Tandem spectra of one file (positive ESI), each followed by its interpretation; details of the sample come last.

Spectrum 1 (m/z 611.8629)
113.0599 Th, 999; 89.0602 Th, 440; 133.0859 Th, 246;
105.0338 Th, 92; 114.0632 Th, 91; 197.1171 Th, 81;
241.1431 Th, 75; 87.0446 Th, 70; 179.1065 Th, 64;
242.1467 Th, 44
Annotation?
Low-mass fragments fit 113.0599 C6H9O2+, 89.0602 C4H9O2+, 87.0446 C4H7O2+. Commonly read as 89.0602 (polyethylene glycol unit), though other structures fit. RT = 15.5 min

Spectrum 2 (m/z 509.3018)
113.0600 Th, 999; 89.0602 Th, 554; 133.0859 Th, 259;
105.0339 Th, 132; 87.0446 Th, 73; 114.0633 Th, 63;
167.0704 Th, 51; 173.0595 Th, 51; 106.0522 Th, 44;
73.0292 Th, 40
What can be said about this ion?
Low-mass fragments fit 113.0600 C6H9O2+, 89.0602 C4H9O2+, 87.0446 C4H7O2+. Commonly read as 89.0602 (polyethylene glycol unit), though other structures fit. RT = 15.4 min

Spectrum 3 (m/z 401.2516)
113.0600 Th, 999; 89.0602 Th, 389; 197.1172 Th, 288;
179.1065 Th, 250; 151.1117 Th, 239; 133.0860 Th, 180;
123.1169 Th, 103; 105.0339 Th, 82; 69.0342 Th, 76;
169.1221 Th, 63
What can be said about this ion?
Low-mass fragments fit 123.1169 C9H15+, 113.0600 C6H9O2+, 89.0602 C4H9O2+, 69.0342 C4H5O+. Commonly read as 89.0602 (polyethylene glycol unit), though other structures fit. RT = 15.4 min

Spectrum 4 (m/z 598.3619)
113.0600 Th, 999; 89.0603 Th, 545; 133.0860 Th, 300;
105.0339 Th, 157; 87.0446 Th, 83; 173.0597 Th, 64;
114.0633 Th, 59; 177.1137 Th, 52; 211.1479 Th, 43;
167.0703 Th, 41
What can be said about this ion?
Low-mass fragments fit 113.0600 C6H9O2+, 89.0603 C4H9O2+, 87.0446 C4H7O2+. Commonly read as 89.0603 (polyethylene glycol unit), though other structures fit. RT = 15.5 min

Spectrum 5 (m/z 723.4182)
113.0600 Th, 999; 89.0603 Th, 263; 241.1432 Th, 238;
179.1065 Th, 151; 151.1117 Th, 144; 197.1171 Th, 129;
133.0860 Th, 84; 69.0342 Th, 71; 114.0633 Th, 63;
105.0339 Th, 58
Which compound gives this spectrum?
Low-mass fragments fit 113.0600 C6H9O2+, 89.0603 C4H9O2+, 69.0342 C4H5O+. Commonly read as 89.0603 (polyethylene glycol unit), though other structures fit. RT = 15.4 min

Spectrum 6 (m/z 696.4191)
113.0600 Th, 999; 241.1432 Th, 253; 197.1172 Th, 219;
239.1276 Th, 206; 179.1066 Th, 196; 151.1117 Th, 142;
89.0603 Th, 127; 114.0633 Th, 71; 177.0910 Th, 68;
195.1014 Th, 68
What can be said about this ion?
Low-mass fragments fit 113.0600 C6H9O2+, 89.0603 C4H9O2+. RT = 15.4 min

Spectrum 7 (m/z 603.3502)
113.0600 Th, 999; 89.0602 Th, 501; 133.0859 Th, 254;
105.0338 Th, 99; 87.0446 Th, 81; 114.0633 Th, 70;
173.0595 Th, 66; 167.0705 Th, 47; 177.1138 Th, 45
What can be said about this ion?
Low-mass fragments fit 113.0600 C6H9O2+, 89.0602 C4H9O2+, 87.0446 C4H7O2+. Commonly read as 89.0602 (polyethylene glycol unit), though other structures fit. RT = 15.4 min

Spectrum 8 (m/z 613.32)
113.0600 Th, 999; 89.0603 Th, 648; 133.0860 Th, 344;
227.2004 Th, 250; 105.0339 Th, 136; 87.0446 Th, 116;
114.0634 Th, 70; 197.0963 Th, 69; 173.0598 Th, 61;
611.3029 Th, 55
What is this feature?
Low-mass fragments fit 113.0600 C6H9O2+, 89.0603 C4H9O2+, 87.0446 C4H7O2+. Commonly read as 89.0603 (polyethylene glycol unit), though other structures fit. RT = 15.4 min

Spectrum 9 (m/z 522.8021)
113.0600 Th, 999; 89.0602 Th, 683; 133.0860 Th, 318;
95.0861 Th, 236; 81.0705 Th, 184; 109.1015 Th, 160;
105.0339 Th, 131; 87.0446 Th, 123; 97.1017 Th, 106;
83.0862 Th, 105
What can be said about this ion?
Low-mass fragments fit 113.0600 C6H9O2+, 109.1015 C8H13+, 97.1017 C7H13+, 95.0861 C7H11+, 89.0602 C4H9O2+, 87.0446 C4H7O2+, 83.0862 C6H11+, 81.0705 C6H9+. Commonly read as 89.0602 (polyethylene glycol unit), though other structures fit. RT = 15.4 min

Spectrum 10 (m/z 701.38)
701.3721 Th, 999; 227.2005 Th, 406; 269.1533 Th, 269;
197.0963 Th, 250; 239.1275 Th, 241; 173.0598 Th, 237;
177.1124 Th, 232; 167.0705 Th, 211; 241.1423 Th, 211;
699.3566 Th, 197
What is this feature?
Unknown. RT = 15.4 min

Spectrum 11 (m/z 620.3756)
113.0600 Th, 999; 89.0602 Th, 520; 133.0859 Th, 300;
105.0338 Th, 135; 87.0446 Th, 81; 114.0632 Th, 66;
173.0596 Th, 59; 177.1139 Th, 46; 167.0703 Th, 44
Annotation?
Low-mass fragments fit 113.0600 C6H9O2+, 89.0602 C4H9O2+, 87.0446 C4H7O2+. Commonly read as 89.0602 (polyethylene glycol unit), though other structures fit. RT = 15.5 min

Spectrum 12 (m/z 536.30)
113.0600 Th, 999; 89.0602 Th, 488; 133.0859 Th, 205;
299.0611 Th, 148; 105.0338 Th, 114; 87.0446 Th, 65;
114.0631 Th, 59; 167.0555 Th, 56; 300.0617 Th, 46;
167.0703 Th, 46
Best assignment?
Low-mass fragments fit 113.0600 C6H9O2+, 89.0602 C4H9O2+, 87.0446 C4H7O2+. Commonly read as 89.0602 (polyethylene glycol unit), though other structures fit. RT = 15.5 min

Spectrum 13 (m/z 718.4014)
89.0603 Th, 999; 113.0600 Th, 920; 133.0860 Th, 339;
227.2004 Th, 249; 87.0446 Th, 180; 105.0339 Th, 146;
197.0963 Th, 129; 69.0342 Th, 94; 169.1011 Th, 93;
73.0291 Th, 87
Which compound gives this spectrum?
Low-mass fragments fit 113.0600 C6H9O2+, 89.0603 C4H9O2+, 87.0446 C4H7O2+, 73.0291 C3H5O2+, 69.0342 C4H5O+. Commonly read as 89.0603 (polyethylene glycol unit), though other structures fit. RT = 15.4 min

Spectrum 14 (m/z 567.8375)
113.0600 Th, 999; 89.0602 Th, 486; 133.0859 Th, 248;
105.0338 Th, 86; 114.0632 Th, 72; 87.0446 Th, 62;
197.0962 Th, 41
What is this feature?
Low-mass fragments fit 113.0600 C6H9O2+, 89.0602 C4H9O2+, 87.0446 C4H7O2+. Commonly read as 89.0602 (polyethylene glycol unit), though other structures fit. RT = 15.5 min

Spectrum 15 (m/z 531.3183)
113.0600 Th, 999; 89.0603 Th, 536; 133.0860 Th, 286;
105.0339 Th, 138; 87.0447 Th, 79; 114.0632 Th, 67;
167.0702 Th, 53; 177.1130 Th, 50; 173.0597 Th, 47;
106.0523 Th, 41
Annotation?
Low-mass fragments fit 113.0600 C6H9O2+, 89.0603 C4H9O2+, 87.0447 C4H7O2+. Commonly read as 89.0603 (polyethylene glycol unit), though other structures fit. RT = 15.4 min

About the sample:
Species: Theonella swinhoei
MS platform: Q Exactive
Preparation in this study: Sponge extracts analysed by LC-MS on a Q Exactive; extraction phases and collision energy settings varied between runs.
Study: Theonella swinhoei (white chemotype)
Repository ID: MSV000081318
